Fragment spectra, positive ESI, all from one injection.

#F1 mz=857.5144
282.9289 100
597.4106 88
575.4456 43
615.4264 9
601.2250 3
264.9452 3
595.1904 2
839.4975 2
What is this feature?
Composition C43H79NaO13P+; not identified further. A better scan would help confirm this. It comes off at 908 s.

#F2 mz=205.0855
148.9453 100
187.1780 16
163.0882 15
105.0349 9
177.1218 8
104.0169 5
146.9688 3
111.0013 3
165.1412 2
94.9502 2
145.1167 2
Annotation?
Best ion formula, uncertain: C12H13O3+. A better scan would help confirm this. Much of the strong signal is not assigned to this ion. It comes off at 946 s.

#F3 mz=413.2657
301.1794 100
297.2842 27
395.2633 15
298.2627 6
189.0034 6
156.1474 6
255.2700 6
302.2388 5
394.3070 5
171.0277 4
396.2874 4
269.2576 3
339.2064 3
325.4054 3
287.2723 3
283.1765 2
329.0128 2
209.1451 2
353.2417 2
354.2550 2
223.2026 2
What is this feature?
Best ion formula, uncertain: C24H38NaO4+. It comes off at 891 s.
Peak assignments: 301.1794 = C19H25O3+ loss of C5H13NaO

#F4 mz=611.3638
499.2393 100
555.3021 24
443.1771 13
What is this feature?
Best ion formula, uncertain: C40H52O3P+. Likely class: Benzene and substituted derivatives. It comes off at 939 s.
Peak assignments: 555.3021 = C36H44O3P+ loss of C4H8 | 499.2393 = C32H36O3P+ loss of C8H16 | 443.1771 = C28H28O3P+ loss of C12H24
Possible structures for C40H51O3P [M+H]+ (probability): CC(C)(C)c1ccc(OP(Oc2ccc(-c3ccccc3)cc2)Oc2ccc(C(C)(C)C)cc2C(C)(C)C)c(C(C)(C)C)c1 (in silico), p=10% | other, p=90%

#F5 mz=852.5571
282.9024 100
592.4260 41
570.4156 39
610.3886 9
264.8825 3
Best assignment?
Best ion formula, uncertain: C43H83NO13P+. Another ion of the same compound would help confirm this. Much of the strong signal is not assigned to this ion. It comes off at 931 s.

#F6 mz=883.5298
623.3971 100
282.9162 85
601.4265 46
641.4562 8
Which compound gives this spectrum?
Best ion formula, uncertain: C45H81NaO13P+. A better scan would help confirm this. It comes off at 920 s.

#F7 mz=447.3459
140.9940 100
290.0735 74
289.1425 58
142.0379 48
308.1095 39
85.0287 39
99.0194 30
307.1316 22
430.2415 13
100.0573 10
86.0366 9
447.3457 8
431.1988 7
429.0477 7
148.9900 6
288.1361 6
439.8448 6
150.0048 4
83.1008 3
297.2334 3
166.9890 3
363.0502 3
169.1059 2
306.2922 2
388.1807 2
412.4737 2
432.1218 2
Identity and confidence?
Best ion formula, uncertain: C28H47O4+. Much of the strong signal is not assigned to this ion. It comes off at 913 s.

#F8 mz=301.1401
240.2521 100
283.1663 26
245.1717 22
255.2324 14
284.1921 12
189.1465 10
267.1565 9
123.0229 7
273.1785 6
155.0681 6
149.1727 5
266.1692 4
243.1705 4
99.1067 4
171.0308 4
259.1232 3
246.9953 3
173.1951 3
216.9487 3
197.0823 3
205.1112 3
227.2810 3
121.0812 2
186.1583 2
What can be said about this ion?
Composition C16H22NaO4+; not identified further. Another ion of the same compound would help confirm this. It comes off at 916 s.

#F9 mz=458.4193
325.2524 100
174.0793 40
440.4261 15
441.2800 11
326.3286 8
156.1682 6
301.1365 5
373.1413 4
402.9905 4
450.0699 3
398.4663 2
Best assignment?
Composition C27H56NO4+; not identified further. A better scan would help confirm this. Much of the strong signal is not assigned to this ion. It comes off at 900 s.

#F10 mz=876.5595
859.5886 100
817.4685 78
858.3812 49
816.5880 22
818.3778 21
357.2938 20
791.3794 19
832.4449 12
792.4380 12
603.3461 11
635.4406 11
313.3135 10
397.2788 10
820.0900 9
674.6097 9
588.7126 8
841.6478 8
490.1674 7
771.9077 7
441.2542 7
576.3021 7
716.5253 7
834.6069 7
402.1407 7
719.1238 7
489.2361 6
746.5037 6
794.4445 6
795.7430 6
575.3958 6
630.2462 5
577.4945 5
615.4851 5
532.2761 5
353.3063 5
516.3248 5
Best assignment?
Best ion formula, uncertain: C45H83NO13P+. A better scan would help confirm this. Much of the strong signal is not assigned to this ion. It comes off at 896 s.

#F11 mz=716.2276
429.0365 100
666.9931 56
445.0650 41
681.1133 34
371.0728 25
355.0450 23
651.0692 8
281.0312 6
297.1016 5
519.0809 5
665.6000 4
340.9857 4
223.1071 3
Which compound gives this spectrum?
Reads as siloxane background ion. A better scan would help confirm this. It comes off at 902 s.

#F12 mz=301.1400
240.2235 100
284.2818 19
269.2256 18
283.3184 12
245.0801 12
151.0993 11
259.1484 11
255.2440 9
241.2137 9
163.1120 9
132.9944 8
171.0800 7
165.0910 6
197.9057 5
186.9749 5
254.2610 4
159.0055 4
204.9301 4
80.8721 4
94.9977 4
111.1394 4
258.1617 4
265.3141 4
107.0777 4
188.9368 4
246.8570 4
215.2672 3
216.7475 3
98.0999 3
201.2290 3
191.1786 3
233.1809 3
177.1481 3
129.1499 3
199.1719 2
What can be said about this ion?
Best ion formula, uncertain: C16H22NaO4+. A better scan would help confirm this. It comes off at 942 s.

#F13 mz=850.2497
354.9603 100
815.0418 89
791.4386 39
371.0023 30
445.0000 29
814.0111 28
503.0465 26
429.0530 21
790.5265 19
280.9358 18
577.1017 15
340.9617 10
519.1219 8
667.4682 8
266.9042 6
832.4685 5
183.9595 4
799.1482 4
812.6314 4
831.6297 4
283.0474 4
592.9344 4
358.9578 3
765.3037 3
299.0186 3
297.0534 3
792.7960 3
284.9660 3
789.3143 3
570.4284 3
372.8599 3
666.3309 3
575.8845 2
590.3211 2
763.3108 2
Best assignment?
Reads as siloxane background ion. A better scan would help confirm this. It comes off at 933 s.

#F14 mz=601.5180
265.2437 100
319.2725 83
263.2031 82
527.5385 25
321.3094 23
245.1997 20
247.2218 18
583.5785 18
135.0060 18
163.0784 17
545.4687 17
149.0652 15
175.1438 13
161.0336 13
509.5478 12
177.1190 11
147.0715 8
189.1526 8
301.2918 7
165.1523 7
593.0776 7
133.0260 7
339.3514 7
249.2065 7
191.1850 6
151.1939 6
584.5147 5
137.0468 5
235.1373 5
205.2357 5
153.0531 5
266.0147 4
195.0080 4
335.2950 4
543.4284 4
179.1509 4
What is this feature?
Best ion formula, uncertain: C39H69O4+. A better scan would help confirm this. Much of the strong signal is not assigned to this ion. It comes off at 926 s.

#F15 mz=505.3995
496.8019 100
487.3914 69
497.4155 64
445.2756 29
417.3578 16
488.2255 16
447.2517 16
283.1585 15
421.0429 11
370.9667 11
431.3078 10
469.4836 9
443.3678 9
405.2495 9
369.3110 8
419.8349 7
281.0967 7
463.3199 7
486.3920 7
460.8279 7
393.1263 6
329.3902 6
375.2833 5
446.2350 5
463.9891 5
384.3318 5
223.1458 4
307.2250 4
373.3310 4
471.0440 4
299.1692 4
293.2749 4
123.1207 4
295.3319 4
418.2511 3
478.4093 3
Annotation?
Best ion formula, uncertain: C30H53N2O4+. A better scan would help confirm this. Much of the strong signal is not assigned to this ion. It comes off at 915 s.

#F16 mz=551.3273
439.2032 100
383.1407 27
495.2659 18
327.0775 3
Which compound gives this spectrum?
[M+H]+ of C34H47O4P; best candidate, uncertain: bis(2,4-ditert-butylphenyl) phenyl phosphate, CC(C)(C)c1ccc(OP(=O)(Oc2ccccc2)Oc2ccc(C(C)(C)C)cc2C(C)(C)C)c(C(C)(C)C)c1. Likely class: Organic phosphoric acids and derivatives. It comes off at 902 s.
Peak assignments: 495.2659 = C30H40O4P+ loss of C4H8 | 439.2032 = C26H32O4P+ loss of C8H16 | 383.1407 = C22H24O4P+ loss of C12H24
Possible structures for C34H47O4P [M+H]+ (probability): bis(2,4-ditert-butylphenyl) phenyl phosphate, CC(C)(C)c1ccc(OP(=O)(Oc2ccccc2)Oc2ccc(C(C)(C)C)cc2C(C)(C)C)c(C(C)(C)C)c1, p=55% | other, p=45%

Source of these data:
Organism or sample type: Homo sapiens
MS platform: LTQ Velos ETD
Material: blood plasma
Clinical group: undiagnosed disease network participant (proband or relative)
Method: LC-MS/MS lipidomics, positive mode
Data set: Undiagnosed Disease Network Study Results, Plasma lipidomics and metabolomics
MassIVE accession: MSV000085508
